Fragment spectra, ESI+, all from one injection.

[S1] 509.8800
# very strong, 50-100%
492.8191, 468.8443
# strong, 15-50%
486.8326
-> Reads as inorganic or metal-containing ion. (p = 0.80). RT = 5.3 min

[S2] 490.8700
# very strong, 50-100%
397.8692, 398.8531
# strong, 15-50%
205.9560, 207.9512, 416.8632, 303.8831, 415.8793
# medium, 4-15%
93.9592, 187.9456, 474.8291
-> Reads as inorganic or metal-containing ion. (p = 0.80). RT = 5.4 min

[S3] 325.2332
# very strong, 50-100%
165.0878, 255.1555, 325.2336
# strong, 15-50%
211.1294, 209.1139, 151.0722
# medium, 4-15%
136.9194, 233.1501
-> Ranked ion formulas (unconfirmed): C17H34NaO4+ (81% of fragment height). RT = 5.4 min

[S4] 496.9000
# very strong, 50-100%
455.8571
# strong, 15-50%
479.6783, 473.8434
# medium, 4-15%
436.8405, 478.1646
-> Reads as inorganic or metal-containing ion. (p = 0.80). RT = 5.4 min

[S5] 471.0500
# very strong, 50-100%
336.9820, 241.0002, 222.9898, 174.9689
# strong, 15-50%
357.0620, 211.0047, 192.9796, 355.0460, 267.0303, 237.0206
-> Ranked ion formulas (unconfirmed): C18H19N2O9S2+ (100% of fragment height). RT = 5.4 min

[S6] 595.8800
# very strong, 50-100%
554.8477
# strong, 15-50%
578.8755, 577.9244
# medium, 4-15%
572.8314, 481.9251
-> Reads as inorganic or metal-containing ion. (p = 0.80). RT = 5.5 min

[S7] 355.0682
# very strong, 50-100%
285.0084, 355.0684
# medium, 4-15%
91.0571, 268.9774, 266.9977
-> Reads as siloxane background ion. (p = 0.95). RT = 5.5 min

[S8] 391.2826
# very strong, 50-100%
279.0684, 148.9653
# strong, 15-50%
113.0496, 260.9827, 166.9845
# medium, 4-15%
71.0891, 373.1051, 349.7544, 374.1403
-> Ion formula probably C24H39O4+. A better scan would help confirm this. Much of the strong signal is not assigned to this ion. RT = 5.7 min

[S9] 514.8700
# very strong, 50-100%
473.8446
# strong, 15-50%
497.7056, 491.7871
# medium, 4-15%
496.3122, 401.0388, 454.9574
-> Reads as inorganic or metal-containing ion. A better scan would help confirm this. (p = 0.77). RT = 5.7 min

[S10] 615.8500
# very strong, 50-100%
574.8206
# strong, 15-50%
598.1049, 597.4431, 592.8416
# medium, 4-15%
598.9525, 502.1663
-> Reads as inorganic or metal-containing ion. A better scan would help confirm this. (p = 0.76). RT = 5.8 min

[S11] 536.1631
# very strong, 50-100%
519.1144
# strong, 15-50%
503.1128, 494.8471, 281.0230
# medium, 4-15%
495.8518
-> Reads as siloxane background ion. A better scan would help confirm this. (p = 0.93). RT = 5.8 min

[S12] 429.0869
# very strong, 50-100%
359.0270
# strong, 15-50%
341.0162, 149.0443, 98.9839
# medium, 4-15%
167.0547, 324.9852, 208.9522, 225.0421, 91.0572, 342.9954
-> Reads as siloxane background ion. (p = 0.95). RT = 5.8 min

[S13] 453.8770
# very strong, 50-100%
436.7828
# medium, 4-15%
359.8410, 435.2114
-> Reads as inorganic or metal-containing ion. A better scan would help confirm this. (p = 0.78). RT = 5.9 min

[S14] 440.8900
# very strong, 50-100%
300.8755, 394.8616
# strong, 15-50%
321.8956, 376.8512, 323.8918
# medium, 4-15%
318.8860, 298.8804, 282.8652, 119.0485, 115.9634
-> Reads as inorganic or metal-containing ion. (p = 0.80). RT = 6.0 min

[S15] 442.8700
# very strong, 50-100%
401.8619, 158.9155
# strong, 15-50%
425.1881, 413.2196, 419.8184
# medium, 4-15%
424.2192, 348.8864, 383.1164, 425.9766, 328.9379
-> Reads as inorganic or metal-containing ion. A better scan would help confirm this. (p = 0.78). RT = 6.1 min

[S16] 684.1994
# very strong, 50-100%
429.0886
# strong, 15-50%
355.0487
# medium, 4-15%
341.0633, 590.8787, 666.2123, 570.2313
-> Reads as siloxane background ion. A better scan would help confirm this. (p = 0.93). RT = 6.1 min

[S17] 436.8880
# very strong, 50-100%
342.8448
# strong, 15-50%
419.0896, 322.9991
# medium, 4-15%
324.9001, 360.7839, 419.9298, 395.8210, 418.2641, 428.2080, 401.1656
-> Reads as inorganic or metal-containing ion. A better scan would help confirm this. (p = 0.77). RT = 6.2 min

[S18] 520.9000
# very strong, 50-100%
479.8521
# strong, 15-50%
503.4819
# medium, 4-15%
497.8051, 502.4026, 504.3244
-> Reads as inorganic or metal-containing ion. A better scan would help confirm this. (p = 0.78). RT = 6.2 min

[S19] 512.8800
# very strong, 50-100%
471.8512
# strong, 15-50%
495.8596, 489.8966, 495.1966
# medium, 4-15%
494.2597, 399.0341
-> Reads as inorganic or metal-containing ion. A better scan would help confirm this. (p = 0.78). RT = 6.4 min

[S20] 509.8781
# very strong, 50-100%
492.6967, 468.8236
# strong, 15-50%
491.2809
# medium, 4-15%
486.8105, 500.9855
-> Reads as inorganic or metal-containing ion. A better scan would help confirm this. (p = 0.75). RT = 6.5 min

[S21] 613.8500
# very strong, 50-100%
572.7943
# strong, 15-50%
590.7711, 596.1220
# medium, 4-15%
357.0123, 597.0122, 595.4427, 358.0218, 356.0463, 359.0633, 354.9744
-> Reads as inorganic or metal-containing ion. A better scan would help confirm this. (p = 0.78). RT = 6.5 min

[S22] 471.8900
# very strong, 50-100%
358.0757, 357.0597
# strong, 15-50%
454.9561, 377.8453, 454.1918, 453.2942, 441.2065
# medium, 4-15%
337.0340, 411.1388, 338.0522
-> Reads as inorganic or metal-containing ion. A better scan would help confirm this. (p = 0.77). RT = 6.6 min

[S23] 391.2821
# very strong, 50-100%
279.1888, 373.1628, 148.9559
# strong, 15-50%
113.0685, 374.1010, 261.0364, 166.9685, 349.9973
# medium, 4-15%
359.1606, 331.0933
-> Ion formula probably C24H39O4+. Much of the strong signal is not assigned to this ion. RT = 6.9 min

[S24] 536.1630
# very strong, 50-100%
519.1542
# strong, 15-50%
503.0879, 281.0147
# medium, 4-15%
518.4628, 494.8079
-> Reads as siloxane background ion. A better scan would help confirm this. (p = 0.93). RT = 7.0 min

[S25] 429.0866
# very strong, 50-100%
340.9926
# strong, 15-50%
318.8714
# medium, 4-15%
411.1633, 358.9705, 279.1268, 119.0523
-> Reads as siloxane background ion. A better scan would help confirm this. (p = 0.93). RT = 7.0 min

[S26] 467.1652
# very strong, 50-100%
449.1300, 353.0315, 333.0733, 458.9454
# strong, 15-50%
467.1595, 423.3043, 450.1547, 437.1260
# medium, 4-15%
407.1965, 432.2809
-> Ion formula probably C24H28NaO8+. Much of the strong signal is not assigned to this ion. RT = 7.1 min

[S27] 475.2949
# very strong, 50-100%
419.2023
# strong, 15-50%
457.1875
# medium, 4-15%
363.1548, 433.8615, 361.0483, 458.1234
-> Ion formula probably C28H44O4P+. A better scan would help confirm this. Much of the strong signal is not assigned to this ion. RT = 7.1 min

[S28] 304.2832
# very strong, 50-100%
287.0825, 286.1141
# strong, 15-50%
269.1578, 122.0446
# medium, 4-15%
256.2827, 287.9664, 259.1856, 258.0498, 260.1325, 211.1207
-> Composition C17H38NO3+; not identified further. A better scan would help confirm this. Much of the strong signal is not assigned to this ion. RT = 7.2 min

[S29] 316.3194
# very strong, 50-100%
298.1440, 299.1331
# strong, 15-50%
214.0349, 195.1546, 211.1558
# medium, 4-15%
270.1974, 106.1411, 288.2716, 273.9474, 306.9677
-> Ion formula probably C19H42NO2+. Much of the strong signal is not assigned to this ion. RT = 7.2 min

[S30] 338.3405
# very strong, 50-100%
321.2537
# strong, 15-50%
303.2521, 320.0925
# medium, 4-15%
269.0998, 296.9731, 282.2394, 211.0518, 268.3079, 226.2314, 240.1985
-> Composition C22H44NO+; not identified further. A better scan would help confirm this. Much of the strong signal is not assigned to this ion. RT = 7.4 min

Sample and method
Sample origin: Homo sapiens
Mass spectrometer: LTQ Orbitrap Velos
Preparation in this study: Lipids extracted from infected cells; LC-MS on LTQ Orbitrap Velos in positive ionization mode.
Run details: material: cells; time: 24 h post-infection; strain: 2B4; dose: MOI 5; method: lipidomics, positive ionization, LTQ Orbitrap Velos; treatment: icSARS-CoV infection
Study: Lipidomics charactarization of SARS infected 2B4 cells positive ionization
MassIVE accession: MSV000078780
